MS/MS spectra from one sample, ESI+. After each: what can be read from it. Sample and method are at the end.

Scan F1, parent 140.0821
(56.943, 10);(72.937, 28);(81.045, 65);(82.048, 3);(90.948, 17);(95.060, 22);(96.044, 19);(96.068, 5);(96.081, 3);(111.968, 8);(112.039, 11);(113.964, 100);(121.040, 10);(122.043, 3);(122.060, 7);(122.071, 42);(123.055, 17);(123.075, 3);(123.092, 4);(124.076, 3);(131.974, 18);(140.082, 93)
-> Mass differences fit NH3 to 123.055, H2O to 122.071, CH3NO to 95.060. Ion formula probably C6H10N3O+. This ion alone may not settle the call. Retention 18 s.

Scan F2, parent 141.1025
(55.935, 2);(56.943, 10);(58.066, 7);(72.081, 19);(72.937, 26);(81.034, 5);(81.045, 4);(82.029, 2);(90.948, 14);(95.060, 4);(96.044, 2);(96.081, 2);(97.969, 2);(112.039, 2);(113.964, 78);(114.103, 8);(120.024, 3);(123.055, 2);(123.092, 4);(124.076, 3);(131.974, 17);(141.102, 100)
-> Fragments: 123.092 C7H11N2+, 81.034 C5H5O+, 72.081 C4H10N+, 58.066 C3H8N+. Ion formula probably C7H13N2O+. Much of the strong signal is not assigned to this ion. Retention 19 s.

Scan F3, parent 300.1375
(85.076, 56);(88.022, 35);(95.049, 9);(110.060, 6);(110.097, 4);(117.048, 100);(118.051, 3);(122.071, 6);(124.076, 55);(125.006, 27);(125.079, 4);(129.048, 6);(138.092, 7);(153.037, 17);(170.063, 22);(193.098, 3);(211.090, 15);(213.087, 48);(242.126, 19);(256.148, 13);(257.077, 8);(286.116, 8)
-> Mass differences fit CO2 to 256.148. Likely formula C13H21N3O3S ([M+H]+, ion C13H22N3O3S+). Retention 26 s.

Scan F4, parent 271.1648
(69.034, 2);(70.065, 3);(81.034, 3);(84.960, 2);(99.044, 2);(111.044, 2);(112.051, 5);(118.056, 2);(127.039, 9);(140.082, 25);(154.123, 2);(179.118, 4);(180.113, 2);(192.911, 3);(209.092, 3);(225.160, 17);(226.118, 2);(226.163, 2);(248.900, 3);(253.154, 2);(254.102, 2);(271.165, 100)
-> Mass differences fit CH2O2 to 225.160. Low-mass fragments fit 154.123 C9H16NO+, 127.039 C6H7O3+, 111.044 C6H7O2+, 81.034 C5H5O+, 70.065 C4H8N+. Retention 27 s.

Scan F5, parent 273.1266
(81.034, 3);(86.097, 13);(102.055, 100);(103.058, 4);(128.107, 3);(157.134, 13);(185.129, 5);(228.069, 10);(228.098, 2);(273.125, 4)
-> Low-mass fragments fit 157.134 C8H17N2O+, 102.055 C4H8NO2+, 86.097 C5H12N+. Ranked ion formulas (unconfirmed): C12H21N2O3S+ (score 0.75, explains 83%). Top candidate: [M+H]+ of C12H20N2O3S. Retention 35 s.

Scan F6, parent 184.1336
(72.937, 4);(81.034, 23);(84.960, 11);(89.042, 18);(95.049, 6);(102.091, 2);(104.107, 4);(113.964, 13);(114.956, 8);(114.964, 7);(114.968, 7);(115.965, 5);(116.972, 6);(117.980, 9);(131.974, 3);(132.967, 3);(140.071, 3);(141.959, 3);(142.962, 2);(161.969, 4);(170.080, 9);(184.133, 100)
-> Ion formula probably C10H18NO2+. This scan alone may not settle the call. Retention 40 s.

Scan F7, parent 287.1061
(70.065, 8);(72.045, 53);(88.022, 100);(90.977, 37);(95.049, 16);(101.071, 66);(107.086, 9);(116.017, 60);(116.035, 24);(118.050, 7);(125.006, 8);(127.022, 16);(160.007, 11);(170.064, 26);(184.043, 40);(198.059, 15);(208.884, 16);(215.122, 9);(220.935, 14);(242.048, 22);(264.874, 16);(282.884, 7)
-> Mass differences fit C2H7N to 242.048. Likely formula C12H18N2O4S ([M+H]+, ion C12H19N2O4S+). Retention 44 s.
Possible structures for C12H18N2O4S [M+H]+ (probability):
- CN(C)Cc1ccc(CSCCNC(=O)C(=O)O)o1 (in silico) 0.22
- none of these 0.78

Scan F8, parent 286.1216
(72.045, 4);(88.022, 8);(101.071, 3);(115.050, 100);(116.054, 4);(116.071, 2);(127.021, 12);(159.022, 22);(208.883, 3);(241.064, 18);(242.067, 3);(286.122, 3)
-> Mass differences fit C2H7N to 241.064. Ion formula probably C12H20N3O3S+. Retention 50 s.

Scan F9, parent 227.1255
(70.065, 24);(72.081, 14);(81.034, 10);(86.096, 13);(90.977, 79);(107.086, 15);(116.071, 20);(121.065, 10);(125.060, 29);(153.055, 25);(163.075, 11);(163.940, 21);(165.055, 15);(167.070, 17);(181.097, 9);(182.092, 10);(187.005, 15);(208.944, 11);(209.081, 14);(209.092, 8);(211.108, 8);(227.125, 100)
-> Low-mass fragments fit 167.070 C9H11O3+, 153.055 C8H9O3+, 86.096 C5H12N+, 72.081 C4H10N+, 70.065 C4H8N+. Retention 52 s.

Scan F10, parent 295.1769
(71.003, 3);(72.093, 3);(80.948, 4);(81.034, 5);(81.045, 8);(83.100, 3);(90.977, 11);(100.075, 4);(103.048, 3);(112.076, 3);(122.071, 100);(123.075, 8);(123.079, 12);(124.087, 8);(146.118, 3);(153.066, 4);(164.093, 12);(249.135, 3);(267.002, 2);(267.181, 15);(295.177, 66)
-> Mass differences fit CO to 267.181. Low-mass fragments fit 124.087 C6H10N3+, 122.071 C6H8N3+, 81.045 C4H5N2+, 81.034 C5H5O+. Retention 61 s.

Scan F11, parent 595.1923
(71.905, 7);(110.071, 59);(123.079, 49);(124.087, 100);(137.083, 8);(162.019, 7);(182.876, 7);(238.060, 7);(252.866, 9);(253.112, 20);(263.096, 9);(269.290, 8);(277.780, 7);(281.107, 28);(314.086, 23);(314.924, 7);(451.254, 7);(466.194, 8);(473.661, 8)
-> Low-mass fragments fit 137.083 C6H9N4+, 124.087 C6H10N3+, 110.071 C5H8N3+. Retention 64 s.

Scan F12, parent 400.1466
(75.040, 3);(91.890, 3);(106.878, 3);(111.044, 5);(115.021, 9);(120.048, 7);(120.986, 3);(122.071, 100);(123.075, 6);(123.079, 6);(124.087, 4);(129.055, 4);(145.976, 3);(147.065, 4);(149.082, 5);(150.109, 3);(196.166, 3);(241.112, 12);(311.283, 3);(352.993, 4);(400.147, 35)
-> Low-mass fragments fit 149.082 C7H9N4+, 122.071 C6H8N3+. Retention 65 s.

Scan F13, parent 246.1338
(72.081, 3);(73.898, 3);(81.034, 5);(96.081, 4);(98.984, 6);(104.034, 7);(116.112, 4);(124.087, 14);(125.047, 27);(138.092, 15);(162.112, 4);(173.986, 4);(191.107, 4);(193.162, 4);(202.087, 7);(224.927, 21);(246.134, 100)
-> Ion formula probably C11H20NO5+. This ion alone may not settle the call. Retention 85 s.

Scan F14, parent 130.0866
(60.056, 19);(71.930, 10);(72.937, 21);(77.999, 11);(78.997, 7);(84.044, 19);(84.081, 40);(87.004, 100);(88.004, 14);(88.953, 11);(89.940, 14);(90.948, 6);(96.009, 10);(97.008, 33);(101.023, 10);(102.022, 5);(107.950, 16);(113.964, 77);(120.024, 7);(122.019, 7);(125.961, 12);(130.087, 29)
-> Mass differences fit CH2O2 to 84.081, C2H6O to 84.044. Likely formula C6H11NO2 ([M+H]+, ion C6H12NO2+). Much of the strong signal is not assigned to this ion. Retention 105 s.

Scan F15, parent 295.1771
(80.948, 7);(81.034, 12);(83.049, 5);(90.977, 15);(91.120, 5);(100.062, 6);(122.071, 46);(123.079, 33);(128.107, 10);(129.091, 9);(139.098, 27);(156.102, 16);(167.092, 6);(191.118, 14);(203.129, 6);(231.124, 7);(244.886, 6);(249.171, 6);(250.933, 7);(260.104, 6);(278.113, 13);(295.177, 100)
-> Mass differences fit CH2O2 to 249.171. Low-mass fragments fit 156.102 C8H14NO2+, 139.098 C6H11N4+, 128.107 C7H14NO+, 122.071 C6H8N3+, 81.034 C5H5O+. Ranked ion formulas (unconfirmed): C14H23N4O3+ (score 0.19, explains 67%). Retention 108 s.

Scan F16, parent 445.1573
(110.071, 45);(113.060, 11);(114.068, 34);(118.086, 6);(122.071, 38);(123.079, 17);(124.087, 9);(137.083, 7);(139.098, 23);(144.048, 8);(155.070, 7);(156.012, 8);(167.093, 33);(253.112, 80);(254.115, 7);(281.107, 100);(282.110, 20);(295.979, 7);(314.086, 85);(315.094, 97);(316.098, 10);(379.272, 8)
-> Low-mass fragments fit 167.093 C7H11N4O+, 139.098 C6H11N4+, 122.071 C6H8N3+, 113.060 C6H9O2+, 110.071 C5H8N3+. Ranked ion formulas (unconfirmed): C18H29N4O5S2+ (score 0.12, explains 94%). Retention 121 s.

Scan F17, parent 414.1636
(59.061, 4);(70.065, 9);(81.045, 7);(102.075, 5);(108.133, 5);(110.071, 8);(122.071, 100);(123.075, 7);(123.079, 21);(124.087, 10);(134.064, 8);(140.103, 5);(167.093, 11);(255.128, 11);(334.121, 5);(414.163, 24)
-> Low-mass fragments fit 167.093 C7H11N4O+, 124.087 C6H10N3+, 122.071 C6H8N3+, 110.071 C5H8N3+, 70.065 C4H8N+. Retention 122 s.

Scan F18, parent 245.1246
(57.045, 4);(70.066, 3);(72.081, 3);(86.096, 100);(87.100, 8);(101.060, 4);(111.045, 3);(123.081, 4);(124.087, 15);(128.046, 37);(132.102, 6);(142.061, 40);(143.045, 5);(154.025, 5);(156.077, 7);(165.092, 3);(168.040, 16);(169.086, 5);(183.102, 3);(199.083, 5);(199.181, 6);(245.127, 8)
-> Low-mass fragments fit 156.077 C6H10N3O2+, 142.061 C5H8N3O2+, 132.102 C6H14NO2+, 124.087 C6H10N3+, 86.096 C5H12N+. Retention 124 s.

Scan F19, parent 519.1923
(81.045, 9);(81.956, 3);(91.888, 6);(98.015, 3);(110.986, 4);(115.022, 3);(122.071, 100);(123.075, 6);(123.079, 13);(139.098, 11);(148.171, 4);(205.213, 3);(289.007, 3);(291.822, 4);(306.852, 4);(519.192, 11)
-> Low-mass fragments fit 139.098 C6H11N4+, 122.071 C6H8N3+, 81.045 C4H5N2+. Retention 128 s.

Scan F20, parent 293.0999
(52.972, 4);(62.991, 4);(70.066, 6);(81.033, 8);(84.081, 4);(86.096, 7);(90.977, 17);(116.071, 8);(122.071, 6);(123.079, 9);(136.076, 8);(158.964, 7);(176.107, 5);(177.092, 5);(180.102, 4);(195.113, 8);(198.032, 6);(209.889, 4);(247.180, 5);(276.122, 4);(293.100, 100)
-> Low-mass fragments fit 136.076 C8H10NO+, 116.071 C5H10NO2+, 86.096 C5H12N+, 81.033 C5H5O+, 70.066 C4H8N+. Retention 128 s.

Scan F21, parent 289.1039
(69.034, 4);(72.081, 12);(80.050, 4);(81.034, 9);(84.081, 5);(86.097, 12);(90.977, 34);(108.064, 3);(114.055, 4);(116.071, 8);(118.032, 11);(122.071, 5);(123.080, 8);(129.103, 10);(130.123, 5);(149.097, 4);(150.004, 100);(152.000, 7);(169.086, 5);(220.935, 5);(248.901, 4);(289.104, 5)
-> Assigned ions: 150.004 C4H8NOS2+, 72.081 C4H10N+. Ion formula probably C12H21N2O2S2+. Retention 130 s.

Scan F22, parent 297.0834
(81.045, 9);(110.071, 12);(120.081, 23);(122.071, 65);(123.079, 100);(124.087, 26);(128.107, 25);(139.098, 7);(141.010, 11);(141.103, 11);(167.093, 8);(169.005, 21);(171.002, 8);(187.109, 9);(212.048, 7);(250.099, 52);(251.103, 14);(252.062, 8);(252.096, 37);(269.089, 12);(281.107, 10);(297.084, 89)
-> Mass differences fit CO to 269.089. Fragments: 269.089 C11H17N4S2+, 128.107 C7H14NO+, 124.087 C6H10N3+, 122.071 C6H8N3+, 120.081 C8H10N+, 110.071 C5H8N3+. [M+H]+ of C12H16N4OS2; best candidate, uncertain: Cc1ncc(Cn2c(C)c(CCO)sc2=S)c(N)n1. Retention 134 s.
Possible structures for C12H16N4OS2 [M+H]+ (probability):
- Cc1ncc(Cn2c(C)c(CCO)sc2=S)c(N)n1 0.68
- none of these 0.32

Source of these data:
Organism or sample type: Homo sapiens
Acquired on: Q Exactive
Preparation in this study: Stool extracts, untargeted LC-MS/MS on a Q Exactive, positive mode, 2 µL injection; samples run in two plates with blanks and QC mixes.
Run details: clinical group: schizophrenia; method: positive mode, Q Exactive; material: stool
Study: Schizophrenia and aging study
Keywords: Metabolomics, Stool, LC/MS
